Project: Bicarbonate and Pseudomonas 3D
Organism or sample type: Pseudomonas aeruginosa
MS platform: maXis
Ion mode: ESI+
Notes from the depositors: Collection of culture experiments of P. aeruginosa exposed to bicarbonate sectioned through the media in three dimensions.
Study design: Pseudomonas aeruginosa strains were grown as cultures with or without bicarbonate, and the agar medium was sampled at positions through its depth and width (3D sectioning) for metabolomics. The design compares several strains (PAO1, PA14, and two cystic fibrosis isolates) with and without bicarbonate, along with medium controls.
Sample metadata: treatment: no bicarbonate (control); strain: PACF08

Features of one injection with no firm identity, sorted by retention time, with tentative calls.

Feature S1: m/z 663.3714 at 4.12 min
663.372 ... 28 [C32H51N6O9+ precursor]
550.286 ... 20 [C26H40N5O8+]
498.283 ... 25
470.294 ... 18 [C22H40N5O6+]
453.278 ... 14
424.330 ... 14
421.220 ... 13
416.899 ... 13
400.222 ... 17
399.232 ... 40
386.212 ... 16
385.208 ... 63 [C17H29N4O6+]
357.215 ... 32
354.199 ... 14
284.207 ... 21 [C13H26N5O2+]
272.126 ... 46
265.158 ... 14 [C19H21O+]
244.127 ... 13
227.175 ... 100 [C12H23N2O2+]
215.102 ... 13
214.146 ... 13 [C14H18N2+•]
199.180 ... 50 [C11H23N2O+]
187.110 ... 14 [C11H13N3+•]
173.076 ... 15
141.065 ... 14 [C6H9N2O2+]
89.059 ... 14
86.098 ... 14
50.994 ... 13
What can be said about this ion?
C32H51N6O9+; most likely C32H50N6O9 as [M+H]+. No structure assigned. A better scan would help confirm this.

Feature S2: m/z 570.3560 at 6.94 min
570.356 ... 17 [C30H53NO7P+ precursor]
552.345 ... 19 [C30H51NO6P+]
512.813 ... 13
427.329 ... 13
417.902 ... 15
407.957 ... 13
336.162 ... 12
335.176 ... 11 [C19H28O3P+]
328.203 ... 12 [C17H31NO3P+]
313.242 ... 11
305.151 ... 11
301.174 ... 13
299.266 ... 11
290.196 ... 12
287.161 ... 11 [C11H28O6P+]
276.029 ... 14
255.228 ... 16
230.000 ... 11
225.184 ... 13 [C14H25O2+]
212.164 ... 12 [C12H22NO2+]
210.113 ... 11 [C11H16NO3+]
185.076 ... 10
184.075 ... 100 [C12H10NO+]
166.069 ... 14
151.080 ... 11
121.103 ... 12
104.109 ... 14
86.099 ... 12
Identity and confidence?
A weak lead: LPC 22:5, C30H52NO7P, [M+H]+.

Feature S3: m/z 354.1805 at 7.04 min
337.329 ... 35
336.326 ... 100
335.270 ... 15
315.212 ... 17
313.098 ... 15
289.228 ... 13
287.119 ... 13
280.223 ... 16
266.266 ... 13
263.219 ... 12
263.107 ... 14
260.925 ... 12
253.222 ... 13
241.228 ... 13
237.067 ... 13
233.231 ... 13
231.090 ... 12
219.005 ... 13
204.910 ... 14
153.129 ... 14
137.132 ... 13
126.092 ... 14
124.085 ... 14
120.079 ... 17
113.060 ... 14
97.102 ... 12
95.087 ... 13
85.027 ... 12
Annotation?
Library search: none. Formula: undetermined. Low-mass fragments fit 126.092 C7H12NO+, 97.102 C7H13+.

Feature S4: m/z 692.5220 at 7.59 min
597.057 ... 11
553.545 ... 17
552.509 ... 36
551.506 ... 100 [C35H67O4+]
549.475 ... 11
470.278 ... 12
390.291 ... 12
378.754 ... 11
351.166 ... 11
349.232 ... 11
319.220 ... 11
313.269 ... 11
293.173 ... 11 [C17H25O4+]
282.286 ... 22
275.168 ... 13 [C20H21N+•]
270.062 ... 12
269.154 ... 11 [C18H21O2+]
240.250 ... 13
239.245 ... 25
212.219 ... 12
186.078 ... 11
171.064 ... 14 [C8H11O4+]
164.922 ... 15
149.136 ... 12
147.066 ... 11 [C6H11O4+]
137.132 ... 13 [C10H17+]
115.081 ... 12
81.070 ... 13 [C6H9+]
Annotation?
Ion formula probably C37H75NO8P+. Class: Glycerophospholipids.

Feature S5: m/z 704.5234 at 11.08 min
702.584 ... 11
643.536 ... 12
564.521 ... 24
563.503 ... 43 [C36H67O4+]
399.224 ... 13
395.164 ... 13
375.230 ... 14
365.221 ... 11 [C21H34O3P+]
329.176 ... 14
325.297 ... 13
294.281 ... 12 [C19H36NO+]
282.155 ... 11
279.206 ... 11 [C14H32O3P+]
265.252 ... 12 [C18H33O+]
252.246 ... 12
247.201 ... 21
235.090 ... 11
195.137 ... 12 [C12H19O2+]
184.075 ... 100 [C12H10NO+]
164.123 ... 14
163.073 ... 13
138.104 ... 11
125.088 ... 11
124.085 ... 12
121.098 ... 13
109.109 ... 13
104.109 ... 13
87.093 ... 12
Annotation?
Ion formula probably C38H75NO8P+. Class: Glycerophospholipids.
